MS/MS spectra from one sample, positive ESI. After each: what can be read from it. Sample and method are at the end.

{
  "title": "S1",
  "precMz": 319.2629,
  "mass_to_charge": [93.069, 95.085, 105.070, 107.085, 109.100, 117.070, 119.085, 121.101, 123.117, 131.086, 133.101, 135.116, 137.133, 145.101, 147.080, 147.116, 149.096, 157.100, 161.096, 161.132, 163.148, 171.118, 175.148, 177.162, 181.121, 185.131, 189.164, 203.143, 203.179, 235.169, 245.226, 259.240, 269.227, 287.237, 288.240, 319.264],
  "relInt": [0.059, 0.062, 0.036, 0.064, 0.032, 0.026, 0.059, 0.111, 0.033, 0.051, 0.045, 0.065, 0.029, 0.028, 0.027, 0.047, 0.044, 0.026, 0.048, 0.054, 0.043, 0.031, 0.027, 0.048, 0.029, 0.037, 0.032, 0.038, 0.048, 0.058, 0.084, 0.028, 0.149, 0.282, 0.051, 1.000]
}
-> Low-mass fragments fit 161.132 C12H17+, 147.116 C11H15+, 135.116 C10H15+, 133.101 C10H13+, 121.101 C9H13+, 119.085 C9H11+, 107.085 C8H11+, 95.085 C7H11+. Formula: undetermined. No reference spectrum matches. tR 11.0 min.

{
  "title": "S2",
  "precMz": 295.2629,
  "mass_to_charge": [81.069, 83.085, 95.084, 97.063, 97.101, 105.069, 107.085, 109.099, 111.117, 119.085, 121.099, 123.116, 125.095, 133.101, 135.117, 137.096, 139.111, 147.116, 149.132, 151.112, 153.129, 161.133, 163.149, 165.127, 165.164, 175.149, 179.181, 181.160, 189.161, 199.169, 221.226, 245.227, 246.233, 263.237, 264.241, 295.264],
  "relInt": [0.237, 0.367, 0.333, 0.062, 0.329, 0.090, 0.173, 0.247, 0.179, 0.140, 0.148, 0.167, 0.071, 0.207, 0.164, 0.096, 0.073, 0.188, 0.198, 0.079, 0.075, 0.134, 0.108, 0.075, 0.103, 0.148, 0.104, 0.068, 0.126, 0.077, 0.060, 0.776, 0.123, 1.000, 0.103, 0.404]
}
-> Ion formula C19H35O2+; adduct and structure open. tR 11.2 min.

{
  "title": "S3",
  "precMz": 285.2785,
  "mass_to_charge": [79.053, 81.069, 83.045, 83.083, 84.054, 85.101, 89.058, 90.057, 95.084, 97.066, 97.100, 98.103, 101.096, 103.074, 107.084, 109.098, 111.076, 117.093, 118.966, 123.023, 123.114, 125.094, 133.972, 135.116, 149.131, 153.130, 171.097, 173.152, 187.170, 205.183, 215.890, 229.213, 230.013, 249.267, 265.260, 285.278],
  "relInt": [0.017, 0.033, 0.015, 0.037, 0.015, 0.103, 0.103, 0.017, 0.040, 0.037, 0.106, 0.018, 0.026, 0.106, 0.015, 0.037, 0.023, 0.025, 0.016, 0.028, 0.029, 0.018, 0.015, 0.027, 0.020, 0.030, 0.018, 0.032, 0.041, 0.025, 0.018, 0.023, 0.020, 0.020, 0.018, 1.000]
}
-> Ion formula C18H37O2+; adduct and structure open. tR 11.1 min.

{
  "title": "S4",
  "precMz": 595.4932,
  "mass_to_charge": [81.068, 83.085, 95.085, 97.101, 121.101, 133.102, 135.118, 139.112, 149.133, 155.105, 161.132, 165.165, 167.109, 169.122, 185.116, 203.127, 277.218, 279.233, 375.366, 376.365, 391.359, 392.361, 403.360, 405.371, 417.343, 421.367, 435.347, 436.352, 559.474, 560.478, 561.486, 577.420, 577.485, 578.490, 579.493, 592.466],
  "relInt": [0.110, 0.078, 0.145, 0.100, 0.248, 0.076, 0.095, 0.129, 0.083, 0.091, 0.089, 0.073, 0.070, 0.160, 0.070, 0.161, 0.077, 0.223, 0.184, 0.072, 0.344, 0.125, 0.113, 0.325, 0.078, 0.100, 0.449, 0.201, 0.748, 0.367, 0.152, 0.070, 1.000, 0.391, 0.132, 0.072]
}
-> Ion formula C36H67O6+; adduct and structure open. tR 11.2 min.

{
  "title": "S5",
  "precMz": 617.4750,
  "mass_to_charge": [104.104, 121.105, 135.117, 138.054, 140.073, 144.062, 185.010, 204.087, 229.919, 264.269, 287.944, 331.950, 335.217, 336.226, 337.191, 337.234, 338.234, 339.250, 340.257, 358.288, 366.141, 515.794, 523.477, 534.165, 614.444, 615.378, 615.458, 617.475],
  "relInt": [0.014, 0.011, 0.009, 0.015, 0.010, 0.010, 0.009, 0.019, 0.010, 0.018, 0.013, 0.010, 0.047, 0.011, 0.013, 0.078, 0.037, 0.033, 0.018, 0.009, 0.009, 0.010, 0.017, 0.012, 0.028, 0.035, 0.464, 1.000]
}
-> Ion formula probably C36H66NaO6+. This scan alone may not settle the call. tR 11.0 min.

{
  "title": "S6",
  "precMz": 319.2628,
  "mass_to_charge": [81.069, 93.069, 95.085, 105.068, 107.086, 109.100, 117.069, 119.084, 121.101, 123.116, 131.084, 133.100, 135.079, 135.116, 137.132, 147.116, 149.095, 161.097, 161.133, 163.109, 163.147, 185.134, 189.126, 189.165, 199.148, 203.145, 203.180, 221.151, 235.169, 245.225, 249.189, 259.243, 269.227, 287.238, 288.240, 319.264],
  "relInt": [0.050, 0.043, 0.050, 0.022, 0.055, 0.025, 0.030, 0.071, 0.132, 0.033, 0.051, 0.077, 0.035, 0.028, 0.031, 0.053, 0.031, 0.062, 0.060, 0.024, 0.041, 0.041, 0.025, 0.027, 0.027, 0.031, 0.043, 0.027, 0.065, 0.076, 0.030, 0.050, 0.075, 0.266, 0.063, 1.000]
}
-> Low-mass fragments fit 163.147 C12H19+, 147.116 C11H15+, 133.100 C10H13+, 131.084 C10H11+, 123.116 C9H15+, 121.101 C9H13+, 119.084 C9H11+, 95.085 C7H11+. Formula: undetermined. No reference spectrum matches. tR 11.0 min.

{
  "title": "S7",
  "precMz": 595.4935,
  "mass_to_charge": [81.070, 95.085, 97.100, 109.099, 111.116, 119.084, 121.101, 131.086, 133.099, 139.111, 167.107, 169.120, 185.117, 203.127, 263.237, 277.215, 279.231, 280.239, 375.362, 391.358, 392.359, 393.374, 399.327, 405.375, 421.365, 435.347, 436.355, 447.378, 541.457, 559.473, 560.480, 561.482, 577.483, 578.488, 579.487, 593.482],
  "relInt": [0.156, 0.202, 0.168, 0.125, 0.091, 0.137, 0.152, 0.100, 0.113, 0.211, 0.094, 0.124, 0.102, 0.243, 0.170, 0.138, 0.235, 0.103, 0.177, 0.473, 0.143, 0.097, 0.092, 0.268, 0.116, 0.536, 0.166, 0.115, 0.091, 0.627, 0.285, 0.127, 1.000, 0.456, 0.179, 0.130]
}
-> Neutral losses: H2O to 577.483. Ion formula probably C36H67O6+. tR 11.2 min.

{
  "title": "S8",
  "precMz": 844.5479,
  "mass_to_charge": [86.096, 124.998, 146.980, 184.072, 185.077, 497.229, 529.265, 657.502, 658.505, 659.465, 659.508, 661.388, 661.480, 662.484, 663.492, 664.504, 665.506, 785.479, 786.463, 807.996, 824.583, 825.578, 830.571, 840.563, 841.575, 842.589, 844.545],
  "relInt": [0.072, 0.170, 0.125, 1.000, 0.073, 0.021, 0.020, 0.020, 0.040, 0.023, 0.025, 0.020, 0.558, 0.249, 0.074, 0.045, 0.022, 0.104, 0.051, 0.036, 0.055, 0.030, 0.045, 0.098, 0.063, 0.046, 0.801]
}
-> Ion formula probably C46H80NNaO9P+. Likely class: Glycerophospholipids. Another ion of the same compound would help confirm this. tR 11.1 min.

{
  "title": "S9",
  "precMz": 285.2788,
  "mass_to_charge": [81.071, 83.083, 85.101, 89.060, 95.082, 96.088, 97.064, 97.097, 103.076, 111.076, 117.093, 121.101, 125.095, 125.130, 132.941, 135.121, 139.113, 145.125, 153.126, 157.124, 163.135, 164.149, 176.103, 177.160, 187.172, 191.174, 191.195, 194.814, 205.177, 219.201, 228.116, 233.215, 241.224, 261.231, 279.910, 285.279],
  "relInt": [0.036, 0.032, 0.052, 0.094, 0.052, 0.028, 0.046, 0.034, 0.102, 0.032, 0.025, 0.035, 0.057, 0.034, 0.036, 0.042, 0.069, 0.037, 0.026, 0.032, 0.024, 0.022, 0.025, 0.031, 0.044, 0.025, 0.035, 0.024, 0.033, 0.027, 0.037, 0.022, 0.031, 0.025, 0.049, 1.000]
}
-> Ion formula C18H37O2+; adduct and structure open. tR 11.1 min.

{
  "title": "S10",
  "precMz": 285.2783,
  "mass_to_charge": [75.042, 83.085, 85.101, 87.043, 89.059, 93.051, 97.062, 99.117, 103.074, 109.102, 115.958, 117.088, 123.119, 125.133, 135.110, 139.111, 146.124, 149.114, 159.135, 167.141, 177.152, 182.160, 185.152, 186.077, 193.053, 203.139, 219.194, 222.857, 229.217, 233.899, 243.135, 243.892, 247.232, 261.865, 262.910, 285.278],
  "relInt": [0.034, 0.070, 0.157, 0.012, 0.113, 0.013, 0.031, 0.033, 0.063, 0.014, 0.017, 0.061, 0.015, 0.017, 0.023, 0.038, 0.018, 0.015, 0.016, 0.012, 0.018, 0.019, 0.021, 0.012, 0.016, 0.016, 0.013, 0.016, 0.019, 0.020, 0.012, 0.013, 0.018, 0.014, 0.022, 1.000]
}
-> [M+H]+ of C18H36O2; a weak lead is 7,15-dimethylhexadecanoic acid, CC(C)CCCCCCCC(C)CCCCCC(=O)O or something close to it. Likely class: Fatty Acyls. tR 11.1 min.
Possible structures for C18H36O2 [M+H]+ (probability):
- 26% stearic acid, CCCCCCCCCCCCCCCCCC(=O)O
- 10% ethyl hexadecanoate, CCCCCCCCCCCCCCCC(=O)OCC
- 7% 7,15-dimethylhexadecanoic acid, CC(C)CCCCCCCC(C)CCCCCC(=O)O
- 3% 10,15-dimethylhexadecanoic acid, CC(C)CCCCC(C)CCCCCCCCC(=O)O
- 54% other

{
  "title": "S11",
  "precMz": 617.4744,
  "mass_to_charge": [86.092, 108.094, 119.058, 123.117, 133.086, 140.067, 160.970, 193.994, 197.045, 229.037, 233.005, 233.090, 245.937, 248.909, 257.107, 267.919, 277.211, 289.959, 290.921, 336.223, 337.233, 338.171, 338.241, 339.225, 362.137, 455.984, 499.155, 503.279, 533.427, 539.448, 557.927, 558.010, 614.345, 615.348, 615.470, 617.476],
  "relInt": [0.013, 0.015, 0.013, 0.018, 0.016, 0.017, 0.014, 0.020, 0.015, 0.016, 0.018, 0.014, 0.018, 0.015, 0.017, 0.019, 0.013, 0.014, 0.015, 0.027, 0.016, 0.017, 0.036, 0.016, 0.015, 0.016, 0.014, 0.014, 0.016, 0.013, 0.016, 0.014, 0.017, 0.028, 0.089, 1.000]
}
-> Ion formula probably C36H66NaO6+. This scan alone may not settle the call. tR 11.1 min.

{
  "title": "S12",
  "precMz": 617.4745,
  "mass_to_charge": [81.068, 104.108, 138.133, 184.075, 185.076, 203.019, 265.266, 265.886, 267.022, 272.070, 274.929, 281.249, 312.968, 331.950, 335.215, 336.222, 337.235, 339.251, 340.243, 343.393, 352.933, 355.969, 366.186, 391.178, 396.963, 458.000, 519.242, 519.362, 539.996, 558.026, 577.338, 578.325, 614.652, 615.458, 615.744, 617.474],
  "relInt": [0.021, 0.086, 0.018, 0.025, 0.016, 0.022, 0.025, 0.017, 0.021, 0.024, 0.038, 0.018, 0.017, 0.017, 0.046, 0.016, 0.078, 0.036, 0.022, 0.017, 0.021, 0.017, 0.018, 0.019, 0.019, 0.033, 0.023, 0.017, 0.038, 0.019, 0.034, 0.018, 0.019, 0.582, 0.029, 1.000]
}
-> Ion formula probably C36H66NaO6+. tR 11.1 min.

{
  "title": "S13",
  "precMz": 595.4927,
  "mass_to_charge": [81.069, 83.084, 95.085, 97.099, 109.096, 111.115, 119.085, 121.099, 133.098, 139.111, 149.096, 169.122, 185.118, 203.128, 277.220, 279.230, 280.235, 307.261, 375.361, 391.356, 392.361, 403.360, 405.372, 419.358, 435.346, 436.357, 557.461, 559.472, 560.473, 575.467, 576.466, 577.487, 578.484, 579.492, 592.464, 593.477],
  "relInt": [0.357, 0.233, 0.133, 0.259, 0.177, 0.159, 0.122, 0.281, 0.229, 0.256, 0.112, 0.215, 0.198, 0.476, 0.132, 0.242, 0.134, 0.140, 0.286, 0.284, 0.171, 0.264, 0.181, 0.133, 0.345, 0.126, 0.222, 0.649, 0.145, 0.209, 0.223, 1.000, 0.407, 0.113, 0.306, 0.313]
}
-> Ion formula probably C36H67O6+. This scan alone may not settle the call. tR 11.0 min.

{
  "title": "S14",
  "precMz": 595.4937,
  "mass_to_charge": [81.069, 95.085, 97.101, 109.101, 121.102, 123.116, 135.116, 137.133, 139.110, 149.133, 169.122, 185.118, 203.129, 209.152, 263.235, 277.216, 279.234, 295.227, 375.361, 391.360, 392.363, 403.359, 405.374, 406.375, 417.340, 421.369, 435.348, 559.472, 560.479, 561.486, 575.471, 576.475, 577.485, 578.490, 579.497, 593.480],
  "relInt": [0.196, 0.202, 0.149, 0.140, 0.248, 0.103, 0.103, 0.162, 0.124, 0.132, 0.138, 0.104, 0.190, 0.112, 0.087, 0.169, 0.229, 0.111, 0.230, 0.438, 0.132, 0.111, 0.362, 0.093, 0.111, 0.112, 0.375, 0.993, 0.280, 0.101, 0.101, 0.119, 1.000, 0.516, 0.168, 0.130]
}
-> Neutral losses: 2 H2O to 559.472. Ion formula C36H67O6+; adduct and structure open. tR 11.1 min.

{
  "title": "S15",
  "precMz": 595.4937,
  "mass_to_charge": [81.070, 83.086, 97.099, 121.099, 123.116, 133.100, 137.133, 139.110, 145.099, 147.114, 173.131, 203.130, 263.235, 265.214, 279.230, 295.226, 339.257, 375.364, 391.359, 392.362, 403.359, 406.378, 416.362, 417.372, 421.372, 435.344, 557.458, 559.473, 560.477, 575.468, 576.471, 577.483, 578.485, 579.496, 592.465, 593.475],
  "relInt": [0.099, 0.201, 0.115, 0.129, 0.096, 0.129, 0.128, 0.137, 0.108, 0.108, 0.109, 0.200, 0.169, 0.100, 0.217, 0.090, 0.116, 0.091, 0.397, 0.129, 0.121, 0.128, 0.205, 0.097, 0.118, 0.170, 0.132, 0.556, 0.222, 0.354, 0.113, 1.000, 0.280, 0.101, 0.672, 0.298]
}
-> Ion formula C36H67O6+; adduct and structure open. This scan alone may not settle the call. tR 11.0 min.

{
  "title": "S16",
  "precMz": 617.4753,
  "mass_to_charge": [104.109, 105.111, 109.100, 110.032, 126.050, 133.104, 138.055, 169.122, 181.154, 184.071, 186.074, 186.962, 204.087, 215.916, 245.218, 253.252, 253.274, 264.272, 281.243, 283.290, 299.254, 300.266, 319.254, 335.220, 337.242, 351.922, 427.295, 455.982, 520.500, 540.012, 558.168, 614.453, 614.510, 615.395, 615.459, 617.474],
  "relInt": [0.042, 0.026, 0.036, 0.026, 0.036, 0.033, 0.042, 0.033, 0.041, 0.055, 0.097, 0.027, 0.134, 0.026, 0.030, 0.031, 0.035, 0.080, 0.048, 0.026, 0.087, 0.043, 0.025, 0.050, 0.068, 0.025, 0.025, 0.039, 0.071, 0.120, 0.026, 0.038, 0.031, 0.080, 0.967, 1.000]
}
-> Ion formula probably C36H66NaO6+. This scan alone may not settle the call. tR 11.0 min.

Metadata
Organism: Homo sapiens
Acquired on: maXis 4G
Study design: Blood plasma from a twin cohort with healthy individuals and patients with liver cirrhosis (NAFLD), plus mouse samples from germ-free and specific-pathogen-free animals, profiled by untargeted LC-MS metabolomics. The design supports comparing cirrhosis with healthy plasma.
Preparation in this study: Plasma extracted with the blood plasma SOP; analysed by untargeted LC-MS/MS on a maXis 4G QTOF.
Material: blood plasma
Clinical group: liver cirrhosis
Title: Nobel twin study blood plasma
